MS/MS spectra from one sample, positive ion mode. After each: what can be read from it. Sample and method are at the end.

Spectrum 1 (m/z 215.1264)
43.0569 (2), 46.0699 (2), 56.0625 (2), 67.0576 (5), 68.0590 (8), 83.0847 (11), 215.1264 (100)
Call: Neutral losses: C5H8O4 to 83.0847. Low-mass fragments fit 83.0847 C6H11+. Retention 12.5 min.

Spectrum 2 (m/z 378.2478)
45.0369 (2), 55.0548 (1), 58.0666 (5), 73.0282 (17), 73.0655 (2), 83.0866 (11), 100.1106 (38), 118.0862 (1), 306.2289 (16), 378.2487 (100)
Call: Tentative formulas, best first: C18H36NO7+ (95% of fragment height). Assuming C18H36NO7+: fragments: 306.2289 C15H32NO5+, 83.0866 C6H11+, 73.0655 C4H9O+, 73.0282 C3H5O2+. Retention 12.5 min.

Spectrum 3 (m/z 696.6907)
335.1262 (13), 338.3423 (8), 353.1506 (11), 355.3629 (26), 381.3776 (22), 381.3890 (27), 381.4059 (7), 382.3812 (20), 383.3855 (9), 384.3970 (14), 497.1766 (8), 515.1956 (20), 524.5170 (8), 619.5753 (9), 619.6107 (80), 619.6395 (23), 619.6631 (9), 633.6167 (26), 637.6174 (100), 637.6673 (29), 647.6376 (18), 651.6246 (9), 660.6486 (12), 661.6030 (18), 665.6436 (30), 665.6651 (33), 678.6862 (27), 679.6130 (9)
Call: Neutral losses: CH5N to 665.6436, C3H9N to 637.6174. Retention 12.7 min.

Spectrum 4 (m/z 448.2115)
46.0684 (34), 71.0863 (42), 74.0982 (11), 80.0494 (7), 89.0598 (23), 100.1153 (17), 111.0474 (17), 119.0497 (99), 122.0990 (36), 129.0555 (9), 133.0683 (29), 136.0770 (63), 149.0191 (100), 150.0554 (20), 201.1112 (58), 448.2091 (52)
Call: Low-mass fragments fit 89.0598 C4H9O2+, 80.0494 C5H6N+, 71.0863 C5H11+. Possible markers: 89.0598 (polyethylene glycol unit). Retention 12.7 min.

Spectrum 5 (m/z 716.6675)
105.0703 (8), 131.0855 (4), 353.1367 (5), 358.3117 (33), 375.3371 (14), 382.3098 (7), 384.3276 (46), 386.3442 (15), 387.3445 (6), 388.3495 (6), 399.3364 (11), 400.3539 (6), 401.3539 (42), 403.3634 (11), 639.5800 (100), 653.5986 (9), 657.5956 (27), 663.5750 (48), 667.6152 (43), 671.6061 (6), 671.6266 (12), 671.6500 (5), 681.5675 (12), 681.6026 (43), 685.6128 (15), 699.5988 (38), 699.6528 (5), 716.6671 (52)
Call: Neutral losses: C3H9N to 657.5956. Low-mass fragments fit 105.0703 C8H9+. Retention 12.8 min.

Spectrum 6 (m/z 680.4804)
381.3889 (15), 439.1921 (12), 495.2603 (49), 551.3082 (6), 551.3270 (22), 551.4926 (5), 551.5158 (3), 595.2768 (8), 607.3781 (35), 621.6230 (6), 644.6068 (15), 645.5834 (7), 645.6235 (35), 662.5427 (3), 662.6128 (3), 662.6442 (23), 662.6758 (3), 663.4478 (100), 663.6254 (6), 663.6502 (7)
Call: Tentative composition C42H67NO4P+. The call may need more than this one scan. Retention 12.9 min.

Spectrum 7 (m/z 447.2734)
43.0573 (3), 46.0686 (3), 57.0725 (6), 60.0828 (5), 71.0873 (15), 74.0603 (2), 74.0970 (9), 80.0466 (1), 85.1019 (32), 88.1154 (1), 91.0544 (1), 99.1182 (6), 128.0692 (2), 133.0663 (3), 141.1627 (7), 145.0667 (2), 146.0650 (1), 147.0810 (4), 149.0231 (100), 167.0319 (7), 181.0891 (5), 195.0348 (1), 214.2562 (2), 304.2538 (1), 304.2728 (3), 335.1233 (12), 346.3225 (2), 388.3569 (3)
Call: Tentative composition C26H39O6+. Another ion of the same compound would help confirm this. Retention 13.0 min.
Peaks:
- 85.1019 C6H13+
- 99.1182 C7H15+
- 141.1627 C10H21+
- 149.0231 C8H5O3+

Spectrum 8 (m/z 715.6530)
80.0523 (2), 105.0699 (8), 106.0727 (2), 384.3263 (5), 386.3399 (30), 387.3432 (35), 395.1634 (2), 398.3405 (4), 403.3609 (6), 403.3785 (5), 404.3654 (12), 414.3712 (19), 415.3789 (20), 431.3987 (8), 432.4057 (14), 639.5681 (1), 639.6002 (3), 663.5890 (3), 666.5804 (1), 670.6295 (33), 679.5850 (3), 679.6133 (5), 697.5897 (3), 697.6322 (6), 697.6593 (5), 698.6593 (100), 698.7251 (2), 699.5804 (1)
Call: Tentative formulas, best first: C42H87N2O6+ (78% of fragment height). Neutral losses: CH3NO to 670.6295. Low-mass fragments fit 105.0699 C8H9+. Retention 13.2 min.

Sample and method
Source given for the study: unidentified soil organisms
Mass spectrometer: TripleTOF 5600
Sample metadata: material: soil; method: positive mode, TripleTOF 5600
Project: Nitrogen deposition soil samples
Keywords: untargeted soil metabolomics
